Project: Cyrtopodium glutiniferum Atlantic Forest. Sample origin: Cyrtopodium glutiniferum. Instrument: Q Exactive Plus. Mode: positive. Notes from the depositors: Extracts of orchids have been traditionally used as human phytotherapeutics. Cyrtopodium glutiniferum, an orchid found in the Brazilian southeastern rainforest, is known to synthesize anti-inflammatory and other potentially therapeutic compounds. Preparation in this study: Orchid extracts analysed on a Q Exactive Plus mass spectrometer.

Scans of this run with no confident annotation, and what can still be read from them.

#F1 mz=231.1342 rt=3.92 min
# ABUNDANT
86.0971 [C5H12N+]
# LESS ABUNDANT
130.0503 [C5H8NO3+]; 129.0662 [C5H9N2O2+]; 147.0767 [C5H11N2O3+ loss of C5H8O]; 85.0291 [C4H5O2+]; 57.0707 [C4H9+]; 84.0451 [C4H6NO+]
# LOW ABUNDANCE
69.0706 [C5H9+]; 83.0610 [C4H7N2+]; 87.1003; 102.0919 [C5H12NO+]; 101.0716; 85.0655; 214.0871; 231.1346 [precursor]; 72.0815
Best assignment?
Tentatively valerylglutamine, CCCCC(=O)NC(CCC(N)=O)C(=O)O or a related isomer (C10H18N2O4, [M+H]+). (p = 0.60).
Ranked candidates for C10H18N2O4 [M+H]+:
- valerylglutamine, CCCCC(=O)NC(CCC(N)=O)C(=O)O 8%
- isovalerylglutamine, CC(C)CC(=O)NC(CCC(N)=O)C(=O)O 4%
- other 88%

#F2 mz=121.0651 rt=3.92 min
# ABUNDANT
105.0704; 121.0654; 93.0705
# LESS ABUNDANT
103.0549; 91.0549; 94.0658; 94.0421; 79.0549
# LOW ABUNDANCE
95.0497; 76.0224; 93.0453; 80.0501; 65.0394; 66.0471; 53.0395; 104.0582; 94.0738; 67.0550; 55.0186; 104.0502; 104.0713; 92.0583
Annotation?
Composition C8H9O+; not identified further.

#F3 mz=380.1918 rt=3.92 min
# ABUNDANT
380.1917 [precursor]; 154.1229 [C9H16NO+]; 362.1819 [C16H28NO8+ loss of H2O]; 110.0718; 137.0600 [C8H9O2+]; 172.1336 [C9H18NO2+]; 156.0771; 112.0511; 148.1123 [C10H14N+]
# LESS ABUNDANT
344.1718 [C16H26NO7+ loss of 2 H2O]; 326.1597; 70.0658 [C4H8N+]; 86.0972 [C5H12N+]; 248.1031; 109.1016 [C8H13+]; 308.1499 [C16H22NO5+ loss of H8O4]; 120.0811 [C8H10N+]; 81.0341 [C5H5O+]; 56.0502 [C3H6N+]; 237.1236; 125.0472 [C6H7NO2+•]; 363.1531; 218.1389 [C10H20NO4+]; 214.1444 [C11H20NO3+]; 69.0705 [C5H9+]; 84.0451 [C4H6NO+]; 85.0290 [C4H5O2+]; 69.0342 [C4H5O+]
Annotation?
Tentative composition C16H30NO9+. (p = 0.65)

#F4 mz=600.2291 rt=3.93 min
# ABUNDANT
107.0497 [C7H7O+]; 494.1877 [C20H32NO13+]; 152.0709 [C8H10NO2+]; 600.2308 [precursor]; 108.0813 [C7H10N+]; 170.0814 [C8H12NO3+]; 314.1227; 332.1339
# LESS ABUNDANT
136.0757 [C8H10NO+]; 85.0291 [C4H5O2+]; 495.1903; 124.0760 [C7H10NO+]; 134.0605 [C8H8NO+]
# LOW ABUNDANCE
153.0743; 106.0656 [C7H8N+]; 97.0286 [C5H5O2+]; 127.0395 [C6H7O3+]; 476.1727; 69.0344 [C4H5O+]; 109.0846; 494.1177; 333.1376; 315.1279; 84.0814; 81.0343; 168.8983; 424.0641; 133.0118
What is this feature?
Tentative composition C27H38NO14+. (p = 0.76)

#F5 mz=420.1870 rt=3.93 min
# ABUNDANT
403.1842 [C18H29NO9+•]; 116.0713; 107.0497 [C7H7O+]; 133.0976; 168.0656 [C8H10NO3+]; 193.0614
# LESS ABUNDANT
223.0966 [C12H15O4+]; 213.0762 [C10H13O5+]; 201.0878; 73.0767; 211.0718; 100.0760; 375.1883; 183.0767; 56.0503; 149.0238 [C8H5O3+]; 70.0658; 205.0860 [C12H13O3+]
# LOW ABUNDANCE
86.0972; 71.0862 [C5H11+]; 159.0808 [C11H11O+]; 343.1613 [C13H27O10+ loss of C5H3N]; 243.0978; 361.1741; 250.0928 [C9H16NO7+]; 403.1324; 187.0760 [C12H11O2+]; 85.0290 [C4H5O2+]
What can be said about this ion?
Tentative composition C18H30NO10+. (p = 0.59)

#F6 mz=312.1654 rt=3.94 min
# ABUNDANT
209.0905; 87.0448 [C4H7O2+]; 115.0759 [C6H11O2+]; 134.0966
# LESS ABUNDANT
226.1443; 295.1753; 123.0558; 133.0862 [C6H13O3+]; 163.1233; 69.0706 [C5H9+]; 210.0954; 194.1290; 295.1307; 70.0659; 166.1230 [C10H16NO+]; 253.1566; 110.0719; 148.1122; 151.0395 [C8H7O3+]
# LOW ABUNDANCE
251.1528; 179.1183; 281.0665; 96.0452; 220.1337; 165.1152; 85.0291 [C4H5O2+]; 108.0805; 206.1297
What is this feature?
Tentative composition C12H26NO8+. A better scan would help confirm this. (p = 0.87)

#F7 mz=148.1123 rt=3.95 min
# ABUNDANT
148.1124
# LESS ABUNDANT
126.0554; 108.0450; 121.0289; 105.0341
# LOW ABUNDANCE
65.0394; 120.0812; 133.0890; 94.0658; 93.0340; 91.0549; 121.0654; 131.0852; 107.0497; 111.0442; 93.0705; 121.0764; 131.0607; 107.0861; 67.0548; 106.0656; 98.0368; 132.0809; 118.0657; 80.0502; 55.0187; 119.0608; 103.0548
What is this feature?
Tentative composition C10H14N+.

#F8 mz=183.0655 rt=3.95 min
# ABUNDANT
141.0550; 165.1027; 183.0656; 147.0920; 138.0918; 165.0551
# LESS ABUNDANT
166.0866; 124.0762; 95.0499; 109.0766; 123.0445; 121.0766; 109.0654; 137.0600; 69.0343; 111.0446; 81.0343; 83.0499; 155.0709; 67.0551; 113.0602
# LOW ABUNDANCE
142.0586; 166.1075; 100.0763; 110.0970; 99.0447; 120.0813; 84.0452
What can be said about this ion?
Likely formula C9H10O4 ([M+H]+, ion C9H11O4+).

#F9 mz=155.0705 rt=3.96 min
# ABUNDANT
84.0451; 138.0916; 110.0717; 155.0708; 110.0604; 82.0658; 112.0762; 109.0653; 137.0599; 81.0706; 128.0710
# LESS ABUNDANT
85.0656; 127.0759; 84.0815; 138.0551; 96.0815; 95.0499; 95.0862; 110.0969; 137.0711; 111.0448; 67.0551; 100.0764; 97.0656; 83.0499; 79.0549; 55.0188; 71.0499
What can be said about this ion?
Neutral losses: H2O to 137.0599, CO to 127.0759, CH2O2 to 109.0653, C2H2O3 to 81.0706. By mass alone: 127.0759 C7H11O2+, 111.0448 C6H7O2+, 110.0717 C5H8N3+, 110.0604 C6H8NO+, 109.0653 C7H9O+, 97.0656 C6H9O+, 95.0862 C7H11+, 95.0499 C6H7O+, 85.0656 C5H9O+, 84.0451 C4H6NO+, 83.0499 C5H7O+, 82.0658 C5H8N+, 81.0706 C6H9+, 79.0549 C6H7+, 71.0499 C4H7O+. Possible markers: 110.0717 (histidine immonium), 84.0451 (glutamate or glutamine fragment). No confident formula. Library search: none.

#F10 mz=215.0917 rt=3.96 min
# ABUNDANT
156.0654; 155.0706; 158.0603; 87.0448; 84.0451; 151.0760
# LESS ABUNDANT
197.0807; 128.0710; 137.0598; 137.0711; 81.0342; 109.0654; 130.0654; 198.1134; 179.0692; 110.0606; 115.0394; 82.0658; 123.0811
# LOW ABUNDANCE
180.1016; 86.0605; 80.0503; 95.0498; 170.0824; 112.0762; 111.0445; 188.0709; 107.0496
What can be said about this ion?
Tentative composition C10H15O5+. Some main peaks are unassigned, so the spectrum may be mixed.

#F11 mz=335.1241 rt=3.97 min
# ABUNDANT
173.0714 [C10H9N2O+]; 335.1245 [precursor]
# LESS ABUNDANT
174.0748; 107.0497 [C7H7O+]; 156.0686 [C10H8N2+•]
# LOW ABUNDANCE
133.0524; 196.0611 [C9H10NO4+]; 230.1122; 155.0600; 230.0961; 112.0512; 195.0766; 171.0771; 155.0719; 213.0878; 116.0710; 139.0393; 137.0599; 70.0657
Best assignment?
Likely formula C16H18N2O6 ([M+H]+, ion C16H19N2O6+). (p = 0.88).
Ranked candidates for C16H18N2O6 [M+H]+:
- OCC1OC(ON=Cc2ccnc3ccccc23)C(O)C(O)C1O 27%
- OCC1OC(ON=Cc2ccc3ccccc3n2)C(O)C(O)C1O 5%
- other 68%

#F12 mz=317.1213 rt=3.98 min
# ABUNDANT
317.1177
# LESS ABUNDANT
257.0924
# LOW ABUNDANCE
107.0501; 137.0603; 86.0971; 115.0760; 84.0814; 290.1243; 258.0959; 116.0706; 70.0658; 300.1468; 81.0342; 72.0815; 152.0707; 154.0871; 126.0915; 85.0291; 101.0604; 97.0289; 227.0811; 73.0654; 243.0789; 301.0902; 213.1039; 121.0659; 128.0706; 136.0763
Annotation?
By mass alone: 154.0871 C8H12NO2+, 137.0603 C8H9O2+, 136.0763 C8H10NO+, 126.0915 C7H12NO+, 115.0760 C6H11O2+, 101.0604 C5H9O2+, 97.0289 C5H5O2+, 86.0971 C5H12N+, 85.0291 C4H5O2+, 84.0814 C5H10N+, 81.0342 C5H5O+, 73.0654 C4H9O+, 72.0815 C4H10N+, 70.0658 C4H8N+. Possible markers: 86.0971 (leucine or isoleucine immonium), 84.0814 (lysine or pipecolate immonium). No confident formula. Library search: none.

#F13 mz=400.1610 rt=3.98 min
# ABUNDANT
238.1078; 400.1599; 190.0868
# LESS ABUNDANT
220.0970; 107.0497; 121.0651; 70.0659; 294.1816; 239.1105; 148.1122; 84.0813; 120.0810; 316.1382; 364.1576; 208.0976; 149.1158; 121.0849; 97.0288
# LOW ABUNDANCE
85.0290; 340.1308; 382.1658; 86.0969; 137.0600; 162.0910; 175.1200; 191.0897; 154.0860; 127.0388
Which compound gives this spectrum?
Neutral losses: C6H10O5 to 238.1078, C6H12O6 to 220.0970. By mass alone: 121.0651 C8H9O+, 120.0810 C8H10N+, 107.0497 C7H7O+, 97.0288 C5H5O2+, 86.0969 C5H12N+, 85.0290 C4H5O2+, 84.0813 C5H10N+. Possible markers: 120.0810 (phenylalanine immonium), 84.0813 (lysine or pipecolate immonium). No confident formula. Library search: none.

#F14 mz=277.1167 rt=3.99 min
# ABUNDANT
277.1172 [precursor]
# LESS ABUNDANT
232.0947 [C11H15NNaO3+ loss of CH3NO]; 191.0817 [C10H11N2O2+ loss of C2H7NaO2]; 259.1073 [C12H16N2NaO3+ loss of H2O]
# LOW ABUNDANCE
128.0708 [C6H10NO2+]; 148.1125 [C10H14N+]; 175.1236 [C11H15N2+]; 87.0449 [C4H7O2+]; 160.0756 [C10H10NO+]; 107.0497 [C7H7O+]; 130.0651 [C9H8N+]; 260.1078; 206.1021; 114.0552 [C5H8NO2+]; 233.0979; 152.0706 [C8H10NO2+]; 213.1022; 174.1029; 192.0847; 188.0920 [C8H14NO4+ loss of C4H4NNa]; 237.1235 [C12H17N2O3+ loss of HNaO]; 137.0606 [C8H9O2+]; 158.0598 [C10H8NO+]; 216.1008 [C11H15NNaO2+ loss of CH3NO2]; 150.0550 [C8H8NO2+]; 231.1133; 91.0545 [C7H7+]; 70.0659 [C4H8N+]
What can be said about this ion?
Tentative composition C12H18N2NaO4+. (p = 0.59)

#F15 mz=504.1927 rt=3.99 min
# ABUNDANT
163.0604 [C6H11O5+]; 85.0291 [C4H5O2+]; 145.0499 [C6H9O4+]
# LESS ABUNDANT
127.0393 [C6H7O3+]; 325.1124; 86.0972; 203.0666; 91.0397 [C3H7O3+]; 69.0342 [C4H5O+]; 97.0290 [C5H5O2+]; 157.0609; 60.0451; 61.0291 [C2H5O2+]
# LOW ABUNDANCE
121.0652 [C8H9O+]; 504.1972 [precursor]; 175.0711; 127.0496; 374.1313 [C12H24NO12+]; 164.0641; 154.0866 [C8H12NO2+]; 109.0286 [C6H5O2+]; 73.0290; 107.0498; 375.1157; 343.1026; 326.1168; 70.0658; 488.1992
Which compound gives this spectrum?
Tentative composition C18H34NO15+. (p = 0.79)

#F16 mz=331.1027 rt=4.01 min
# ABUNDANT
98.9848; 173.0449 [C7H9O5+]; 107.0497 [C7H7O+]
# LESS ABUNDANT
127.0393 [C6H7O3+]; 226.0704; 176.9896; 72.0816; 69.0344 [C4H5O+]; 81.0344 [C5H5O+]; 85.0290 [C4H5O2+]; 110.0721; 55.0186 [C3H3O+]; 97.0291 [C5H5O2+]
# LOW ABUNDANCE
99.0445 [C5H7O2+]; 152.0711; 180.0655; 252.9978; 86.0969; 174.9926; 73.0291; 174.0484; 254.0822; 70.0658; 87.0449; 170.0819; 271.1066; 116.9949; 254.9946
What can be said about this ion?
Tentative composition C14H19O9+. This ion alone may not settle the call. (p = 0.68)

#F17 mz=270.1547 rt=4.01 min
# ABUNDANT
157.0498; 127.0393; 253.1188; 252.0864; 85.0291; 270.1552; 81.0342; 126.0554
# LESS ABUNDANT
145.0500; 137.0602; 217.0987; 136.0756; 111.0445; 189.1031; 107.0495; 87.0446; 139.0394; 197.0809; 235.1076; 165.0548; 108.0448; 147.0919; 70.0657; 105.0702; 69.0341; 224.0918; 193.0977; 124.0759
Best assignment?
By mass alone: 137.0602 C8H9O2+, 87.0446 C4H7O2+, 85.0291 C4H5O2+, 81.0342 C5H5O+, 70.0657 C4H8N+, 69.0341 C4H5O+. Possible markers: 70.0657 (proline immonium). No confident formula. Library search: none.

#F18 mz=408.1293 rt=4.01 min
# ABUNDANT
408.1296 [precursor]; 160.0761 [C10H10NO+]; 142.0654 [C10H8N+]
# LESS ABUNDANT
97.0290 [C5H5O2+]; 85.0291 [C4H5O2+]; 159.0682 [C10H9NO+•]; 69.0343 [C4H5O+]; 188.0711 [C11H10NO2+]; 144.0811 [C10H10N+]; 325.1406; 161.0796; 81.0342 [C5H5O+]
# LOW ABUNDANCE
154.0864 [C8H12NO2+]; 364.1396 [C18H22NO7+ loss of CO2]; 143.0713; 127.0394 [C6H7O3+]; 158.0603 [C10H8NO+]; 373.1604; 109.0288 [C6H5O2+]; 99.0447 [C5H7O2+]; 120.0810 [C8H10N+]; 96.0449 [C5H6NO+]; 391.1657; 108.0448 [C6H6NO+]; 167.0708 [C9H11O3+]; 324.1566; 70.0658 [C4H8N+]; 107.0495
Identity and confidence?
Likely formula C19H21NO9 ([M+H]+, ion C19H22NO9+). (p = 0.80)

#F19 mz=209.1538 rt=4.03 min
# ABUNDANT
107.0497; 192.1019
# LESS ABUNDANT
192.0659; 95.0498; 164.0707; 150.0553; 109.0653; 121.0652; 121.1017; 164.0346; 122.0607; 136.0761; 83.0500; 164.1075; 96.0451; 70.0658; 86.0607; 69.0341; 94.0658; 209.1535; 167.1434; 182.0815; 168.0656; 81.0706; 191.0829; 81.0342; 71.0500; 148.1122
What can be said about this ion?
Neutral losses: C2H2O to 167.1434. By mass alone: 167.1434 C11H19O+, 164.1075 C10H14NO+, 136.0761 C8H10NO+, 121.1017 C9H13+, 121.0652 C8H9O+, 109.0653 C7H9O+, 107.0497 C7H7O+, 95.0498 C6H7O+, 83.0500 C5H7O+, 81.0706 C6H9+, 81.0342 C5H5O+, 69.0341 C4H5O+. No confident formula. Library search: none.
